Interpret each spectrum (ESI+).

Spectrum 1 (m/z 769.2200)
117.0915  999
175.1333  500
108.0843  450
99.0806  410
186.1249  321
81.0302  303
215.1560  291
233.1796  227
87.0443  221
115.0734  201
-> Low-mass fragments fit 117.0915 C6H13O2+, 87.0443 C4H7O2+. Formula: undetermined. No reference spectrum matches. RT 9.6 min.

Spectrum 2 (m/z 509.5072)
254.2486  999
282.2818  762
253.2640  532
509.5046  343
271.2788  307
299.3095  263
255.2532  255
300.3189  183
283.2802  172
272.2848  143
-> Tentative composition C32H65N2O2+. A better scan would help confirm this. RT 9.6 min.

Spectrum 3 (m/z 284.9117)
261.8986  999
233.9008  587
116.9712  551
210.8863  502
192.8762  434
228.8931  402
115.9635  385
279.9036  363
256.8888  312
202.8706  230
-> Likely inorganic or metal-containing ion. A better scan would help confirm this. RT 9.7 min.

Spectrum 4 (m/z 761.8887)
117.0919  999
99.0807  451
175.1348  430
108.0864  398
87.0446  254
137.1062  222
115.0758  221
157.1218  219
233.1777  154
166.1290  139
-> Low-mass fragments fit 117.0919 C6H13O2+, 115.0758 C6H11O2+, 87.0446 C4H7O2+. Formula: undetermined. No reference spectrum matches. RT 9.7 min.

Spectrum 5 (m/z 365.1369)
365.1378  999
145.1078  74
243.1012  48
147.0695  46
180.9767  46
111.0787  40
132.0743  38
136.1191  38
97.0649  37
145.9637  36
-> Tentative composition C20H22NaO5+. A better scan would help confirm this. RT 9.8 min.

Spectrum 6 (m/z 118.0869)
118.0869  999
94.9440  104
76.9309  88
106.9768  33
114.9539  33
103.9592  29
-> Tentative composition C5H12NO2+. A better scan would help confirm this. RT 10.0 min.

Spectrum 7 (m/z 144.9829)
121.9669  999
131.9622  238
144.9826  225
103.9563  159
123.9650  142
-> Tentative composition C5H2N2NaS+. This spectrum alone may not be enough to confirm it. Much of the strong signal is not assigned to this ion. RT 10.0 min.

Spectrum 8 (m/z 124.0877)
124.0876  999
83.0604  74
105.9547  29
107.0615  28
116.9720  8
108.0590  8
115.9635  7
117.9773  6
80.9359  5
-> Composition C6H10N3+; not identified further. A better scan would help confirm this. RT 10.0 min.
Peak assignments: 124.0876: C6H10N3+ (precursor); 83.0604: C4H7N2+ loss of C2H3N

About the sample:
MS platform: maXis
This injection: run type: blank
Data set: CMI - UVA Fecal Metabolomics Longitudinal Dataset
Keywords: CMI, GNPS, Fecal, Metabolomics
Repository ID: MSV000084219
